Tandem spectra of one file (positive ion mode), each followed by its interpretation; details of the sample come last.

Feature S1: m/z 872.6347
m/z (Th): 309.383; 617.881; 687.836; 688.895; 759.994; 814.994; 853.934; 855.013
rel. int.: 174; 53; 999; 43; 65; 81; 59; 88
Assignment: Tentative composition C48H91NO10P+. A better scan would help confirm this. Much of the strong signal is not assigned to this ion. Observed at 60.1 min.

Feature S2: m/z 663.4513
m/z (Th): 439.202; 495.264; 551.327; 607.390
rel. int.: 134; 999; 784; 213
ion: C26H32O4P+; C30H40O4P+; C34H48O4P+; C38H56O4P+ (C4H8 lost)
Assignment: [M+H]+ of C42H63O4P, probably Tris(2,4-di-tert-butylphenyl)phosphate, CC(C)(C)c1ccc(OP(=O)(Oc2ccc(C(C)(C)C)cc2C(C)(C)C)Oc2ccc(C(C)(C)C)cc2C(C)(C)C)c(C(C)(C)C)c1. Class: Organic phosphoric acids and derivatives. Estimated probability 0.80. Observed at 60.2 min.
Candidates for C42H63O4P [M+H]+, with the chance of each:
80% Tris(2,4-di-tert-butylphenyl)phosphate, CC(C)(C)c1ccc(OP(=O)(Oc2ccc(C(C)(C)C)cc2C(C)(C)C)Oc2ccc(C(C)(C)C)cc2C(C)(C)C)c(C(C)(C)C)c1
4% tris(3,5-ditert-butylphenyl) phosphate, CC(C)(C)c1cc(OP(=O)(Oc2cc(C(C)(C)C)cc(C(C)(C)C)c2)Oc2cc(C(C)(C)C)cc(C(C)(C)C)c2)cc(C(C)(C)C)c1
16% none of these

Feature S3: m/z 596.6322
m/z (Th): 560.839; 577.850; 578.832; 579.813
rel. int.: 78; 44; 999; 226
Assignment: Tentative composition C39H82NO2+. A better scan would help confirm this. Observed at 60.0 min.

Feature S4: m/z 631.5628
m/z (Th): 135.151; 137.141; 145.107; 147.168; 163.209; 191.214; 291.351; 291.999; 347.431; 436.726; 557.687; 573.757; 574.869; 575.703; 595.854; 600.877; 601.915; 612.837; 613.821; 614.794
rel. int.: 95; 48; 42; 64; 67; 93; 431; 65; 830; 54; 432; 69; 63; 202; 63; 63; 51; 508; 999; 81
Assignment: Composition C41H75O4+; not identified further. A better scan would help confirm this. Observed at 60.1 min.

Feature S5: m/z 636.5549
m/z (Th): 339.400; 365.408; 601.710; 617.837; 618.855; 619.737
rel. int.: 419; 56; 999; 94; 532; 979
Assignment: Composition C39H74NO5+; not identified further. A better scan would help confirm this. Observed at 60.5 min.

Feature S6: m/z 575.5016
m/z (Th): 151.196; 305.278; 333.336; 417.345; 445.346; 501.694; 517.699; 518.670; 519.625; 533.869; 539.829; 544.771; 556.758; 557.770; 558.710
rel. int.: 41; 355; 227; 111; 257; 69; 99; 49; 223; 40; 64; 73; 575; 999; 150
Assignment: Composition C37H67O4+; not identified further. A better scan would help confirm this. Much of the strong signal is not assigned to this ion. Observed at 60.4 min.

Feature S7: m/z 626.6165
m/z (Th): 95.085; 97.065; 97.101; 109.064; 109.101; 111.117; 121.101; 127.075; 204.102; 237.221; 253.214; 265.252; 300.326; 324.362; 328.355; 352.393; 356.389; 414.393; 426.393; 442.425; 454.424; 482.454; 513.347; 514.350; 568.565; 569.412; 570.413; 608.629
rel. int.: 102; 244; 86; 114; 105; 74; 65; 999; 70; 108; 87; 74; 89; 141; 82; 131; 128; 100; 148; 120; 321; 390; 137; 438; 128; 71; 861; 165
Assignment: By mass alone: 121.101 C9H13+, 111.117 C8H15+, 109.101 C8H13+, 97.101 C7H13+, 95.085 C7H11+. No confident formula. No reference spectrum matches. Observed at 60.6 min.

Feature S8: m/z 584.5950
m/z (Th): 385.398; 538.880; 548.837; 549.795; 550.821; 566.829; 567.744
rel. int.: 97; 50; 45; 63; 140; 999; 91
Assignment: Tentative composition C37H78NO3+. A better scan would help confirm this. Much of the strong signal is not assigned to this ion. Observed at 59.9 min.

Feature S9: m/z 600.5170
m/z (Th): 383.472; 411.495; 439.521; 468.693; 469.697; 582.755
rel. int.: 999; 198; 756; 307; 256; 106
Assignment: Composition C35H70NO6+; not identified further. A better scan would help confirm this. Observed at 60.5 min.

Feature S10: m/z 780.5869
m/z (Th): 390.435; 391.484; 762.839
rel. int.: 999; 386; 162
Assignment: Tentative composition C45H83NO7P+. Much of the strong signal is not assigned to this ion. Observed at 60.6 min.

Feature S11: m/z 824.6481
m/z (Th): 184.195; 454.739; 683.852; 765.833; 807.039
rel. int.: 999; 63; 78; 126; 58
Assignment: Tentative composition C48H91NO7P+. A better scan would help confirm this. Much of the strong signal is not assigned to this ion. Observed at 60.5 min.

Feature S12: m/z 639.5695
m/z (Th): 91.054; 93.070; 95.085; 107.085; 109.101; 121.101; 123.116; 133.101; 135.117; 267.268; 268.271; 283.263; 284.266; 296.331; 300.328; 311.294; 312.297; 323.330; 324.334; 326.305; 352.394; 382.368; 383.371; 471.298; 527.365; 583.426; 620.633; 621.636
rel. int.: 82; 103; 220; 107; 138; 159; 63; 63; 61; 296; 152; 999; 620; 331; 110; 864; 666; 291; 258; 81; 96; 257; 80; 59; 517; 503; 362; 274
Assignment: Likely inorganic or metal-containing ion. A better scan would help confirm this. Estimated probability 0.78. Observed at 60.5 min.

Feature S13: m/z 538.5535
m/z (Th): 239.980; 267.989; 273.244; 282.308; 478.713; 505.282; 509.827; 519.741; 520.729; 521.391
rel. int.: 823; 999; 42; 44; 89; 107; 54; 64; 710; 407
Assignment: Composition C35H72NO2+; not identified further. A better scan would help confirm this. Much of the strong signal is not assigned to this ion. Observed at 59.9 min.

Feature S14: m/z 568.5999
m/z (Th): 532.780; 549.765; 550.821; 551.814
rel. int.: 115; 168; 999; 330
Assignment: Composition C37H78NO2+; not identified further. A better scan would help confirm this. Observed at 60.2 min.

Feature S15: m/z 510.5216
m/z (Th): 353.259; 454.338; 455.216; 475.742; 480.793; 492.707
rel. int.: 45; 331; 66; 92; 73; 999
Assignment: Composition C33H68NO2+; not identified further. A better scan would help confirm this. Observed at 60.0 min.

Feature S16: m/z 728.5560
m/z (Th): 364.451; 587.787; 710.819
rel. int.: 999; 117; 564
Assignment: Composition C41H79NO7P+; not identified further. A better scan would help confirm this. Much of the strong signal is not assigned to this ion. Observed at 60.0 min.

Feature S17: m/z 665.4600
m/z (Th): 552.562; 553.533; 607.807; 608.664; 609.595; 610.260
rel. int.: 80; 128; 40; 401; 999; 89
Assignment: Tentative composition C42H64O4P+. The selected precursor is its M+2 isotope peak. Observed at 60.3 min.

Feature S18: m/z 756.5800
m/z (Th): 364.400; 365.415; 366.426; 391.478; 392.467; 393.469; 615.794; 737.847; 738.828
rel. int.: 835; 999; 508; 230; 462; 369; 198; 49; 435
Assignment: Tentative composition C43H81NO7P+. The selected precursor is its M+2 isotope peak. Observed at 60.2 min.

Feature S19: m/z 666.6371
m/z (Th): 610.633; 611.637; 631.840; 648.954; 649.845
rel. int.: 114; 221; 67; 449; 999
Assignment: Tentative composition C42H84NO4+. Much of the strong signal is not assigned to this ion. Observed at 60.7 min.

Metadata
Organism or sample type: Homo sapiens
Acquired on: LTQ Orbitrap Velos
This injection: treatment: icMERS-CoV infection; method: lipidomics LC-MS/MS positive mode, HSS T3 column, LTQ Orbitrap Velos; time: 24 h; material: primary human airway epithelial cells
Title: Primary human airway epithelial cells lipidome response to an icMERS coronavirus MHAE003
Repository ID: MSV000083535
